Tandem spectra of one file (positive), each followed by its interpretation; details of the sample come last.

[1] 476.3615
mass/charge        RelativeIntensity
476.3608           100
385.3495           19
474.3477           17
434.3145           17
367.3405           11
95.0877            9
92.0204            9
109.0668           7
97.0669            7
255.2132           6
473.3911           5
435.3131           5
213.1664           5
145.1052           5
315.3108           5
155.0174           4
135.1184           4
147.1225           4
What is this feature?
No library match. No formula scored well. Low-mass fragments fit 135.1184 C10H15+. Observed at 602 s.

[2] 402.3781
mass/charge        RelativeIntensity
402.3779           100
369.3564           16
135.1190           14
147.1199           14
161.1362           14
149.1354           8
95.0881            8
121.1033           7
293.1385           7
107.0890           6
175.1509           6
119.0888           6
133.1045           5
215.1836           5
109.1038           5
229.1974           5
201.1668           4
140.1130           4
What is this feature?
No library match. No formula scored well. Observed at 603 s.

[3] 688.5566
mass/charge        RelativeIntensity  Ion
414.3055           100                C26H40NO3+
339.2724           34                 C24H35O+
415.3075           33
321.2611           15                 C24H33+
215.1835           14
229.1620           11
340.2760           10
158.0841           9
304.1956           7
161.1339           6                  C12H17+
243.1785           6
135.1197           6
435.2933           6
225.1685           6
211.1511           5
201.1650           5                  C15H21+
252.1624           5                  C14H22NO3+
147.1219           5
What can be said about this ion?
Tentatively CCCCCCCCCCCCCCCC(=O)OC1CCC2(C)C(CCC3C2CC(O)C2(C)C(C(C)CCC(=O)NCC(=O)O)CCC32)C1 or a related isomer (C42H73NO6, [M+H]+). Class: Steroids and steroid derivatives. Confidence 0.59. Observed at 614 s.
Structure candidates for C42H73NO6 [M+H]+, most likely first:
  CCCCCCCCCCCCCCCC(=O)OC1CCC2(C)C(CCC3C2CC(O)C2(C)C(C(C)CCC(=O)NCC(=O)O)CCC32)C1: 0.59
  CCCCCCCCCCCCCCCC(=O)OC1CC2C(CCC3CC(O)CCC32C)C2CCC(C(C)CCC(=O)NCC(=O)O)C12C (in silico): 0.03
  not listed: 0.38

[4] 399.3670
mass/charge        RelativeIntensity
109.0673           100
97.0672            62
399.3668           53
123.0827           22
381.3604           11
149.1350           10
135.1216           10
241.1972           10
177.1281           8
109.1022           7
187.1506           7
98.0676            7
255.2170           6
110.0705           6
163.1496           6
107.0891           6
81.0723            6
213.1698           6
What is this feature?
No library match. No formula scored well. Low-mass fragments fit 163.1496 C12H19+, 109.1022 C8H13+. Observed at 618 s.

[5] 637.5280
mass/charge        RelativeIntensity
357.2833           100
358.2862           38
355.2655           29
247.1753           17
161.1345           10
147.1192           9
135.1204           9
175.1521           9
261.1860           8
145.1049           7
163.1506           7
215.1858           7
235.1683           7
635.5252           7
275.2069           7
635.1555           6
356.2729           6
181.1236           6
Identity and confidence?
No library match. No formula scored well. Low-mass fragments fit 161.1345 C12H17+. Observed at 620 s.

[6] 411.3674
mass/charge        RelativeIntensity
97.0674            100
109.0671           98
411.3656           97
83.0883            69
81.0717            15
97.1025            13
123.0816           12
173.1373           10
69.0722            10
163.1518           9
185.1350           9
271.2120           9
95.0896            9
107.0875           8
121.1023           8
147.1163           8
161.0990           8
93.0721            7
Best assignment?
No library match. No formula scored well. Low-mass fragments fit 123.0816 C8H11O+, 121.1023 C9H13+, 97.1025 C7H13+. Observed at 621 s.

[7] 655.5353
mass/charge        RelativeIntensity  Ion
355.2664           100                C24H35O2+
309.2615           86                 C23H33+
337.2570           46                 C24H33O+
356.2708           33
245.1564           24                 C16H21O2+
145.1043           24
310.2651           22
227.1441           18                 C16H19O+
319.2461           15                 C24H31+
653.5396           13
149.1351           13
161.1369           12
338.2588           11
163.1513           10
215.1828           10
213.1652           9                  C16H21+
201.1634           9
273.1924           8
What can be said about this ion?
Likely formula C42H70O5 ([M+H]+, ion C42H71O5+). A better scan would help confirm this. Confidence 0.77. Observed at 633 s.
Structure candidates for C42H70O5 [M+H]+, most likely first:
  12-keto lithocholic acid-oleic acid, CCCCCCCCC=CCCCCCCCC(=O)OC1CCC2(C)C(CCC3C2CC(=O)C2(C)C(C(C)CCC(=O)O)CCC32)C1 (in silico): 0.14
  not listed: 0.86

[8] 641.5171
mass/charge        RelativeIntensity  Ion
641.5165           100                C41H69O5+ precursor
361.2383           11                 C22H33O4+
357.2802           4                  C24H37O2+
639.5043           3
362.2433           3
358.2805           2
327.2279           1
235.1755           1
638.5375           1
135.1187           1                  C10H15+
529.3831           1
607.4738           1                  C40H63O4+ (loss of CH6O)
639.4144           1
374.2252           1
474.3406           1
608.4756           1
243.2182           1
Best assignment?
Best ion formula, uncertain: C41H69O5+. Observed at 658 s.

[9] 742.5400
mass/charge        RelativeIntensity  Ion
742.5414           100                C39H78NNaO8P+ precursor
460.2859           22
701.5135           9
740.8444           6
740.1786           5
461.2887           5
740.5135           5
615.4960           5
616.5010           2
703.5208           2
254.2144           2                  C15H28NO2+
474.3462           2
702.5145           2
739.5898           1
317.2146           1                  C20H29O3+
419.2607           1                  C21H40O6P+
458.2650           1                  C21H42NNaO6P+
What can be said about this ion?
Best ion formula, uncertain: C39H78NNaO8P+. A better scan would help confirm this. Confidence 0.64. Observed at 660 s.

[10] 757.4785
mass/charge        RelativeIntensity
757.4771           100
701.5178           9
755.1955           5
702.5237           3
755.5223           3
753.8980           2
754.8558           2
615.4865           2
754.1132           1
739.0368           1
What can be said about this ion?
Best ion formula, uncertain: C39H70N2O10P+. A better scan would help confirm this. Observed at 661 s.

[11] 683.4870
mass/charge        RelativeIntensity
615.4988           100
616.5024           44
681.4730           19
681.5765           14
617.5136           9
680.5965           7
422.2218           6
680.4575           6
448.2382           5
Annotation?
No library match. Tentative formulas, best first: C46H67O2S+ 0.22. Observed at 668 s.

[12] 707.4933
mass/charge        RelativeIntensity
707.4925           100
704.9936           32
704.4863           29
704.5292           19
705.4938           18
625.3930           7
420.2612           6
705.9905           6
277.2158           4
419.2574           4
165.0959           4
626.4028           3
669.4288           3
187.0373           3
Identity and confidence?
Best ion formula, uncertain: C45H71O2S2+. A better scan would help confirm this. Observed at 685 s.

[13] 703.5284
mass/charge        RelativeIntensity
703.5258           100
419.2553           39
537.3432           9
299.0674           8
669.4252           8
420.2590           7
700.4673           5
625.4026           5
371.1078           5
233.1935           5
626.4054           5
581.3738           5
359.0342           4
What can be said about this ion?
Best ion formula, uncertain: C39H72N2NaO7+. A better scan would help confirm this. Observed at 686 s.

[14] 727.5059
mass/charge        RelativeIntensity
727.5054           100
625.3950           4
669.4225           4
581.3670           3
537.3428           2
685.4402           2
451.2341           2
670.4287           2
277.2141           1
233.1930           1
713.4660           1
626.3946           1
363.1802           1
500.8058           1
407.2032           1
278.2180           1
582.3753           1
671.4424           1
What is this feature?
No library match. No formula scored well. Observed at 710 s.

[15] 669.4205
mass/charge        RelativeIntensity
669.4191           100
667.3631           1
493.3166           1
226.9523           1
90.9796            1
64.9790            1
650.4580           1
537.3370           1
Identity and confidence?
Best ion formula, uncertain: C34H62NaO11+. This ion alone may not settle the call. Observed at 718 s.

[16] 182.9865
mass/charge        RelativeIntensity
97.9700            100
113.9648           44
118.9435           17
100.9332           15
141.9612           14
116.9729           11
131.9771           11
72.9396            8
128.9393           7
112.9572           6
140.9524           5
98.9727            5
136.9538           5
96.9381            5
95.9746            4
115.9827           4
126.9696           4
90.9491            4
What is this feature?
Likely inorganic or metal-containing ion. Confidence 0.80. Observed at 742 s.

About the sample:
Source: Homo sapiens
Acquired on: maXis
Preparation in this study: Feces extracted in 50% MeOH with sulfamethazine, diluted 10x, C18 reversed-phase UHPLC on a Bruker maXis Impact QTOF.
Extract: 50% methanol
Clinical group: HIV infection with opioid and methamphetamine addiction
Treatment: with buffer
Material: feces
Method: C18 RP-UHPLC, Bruker maXis Impact
Study: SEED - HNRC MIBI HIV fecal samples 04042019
Keywords: CMI, SEED, HIV, fecal, Human
Accession: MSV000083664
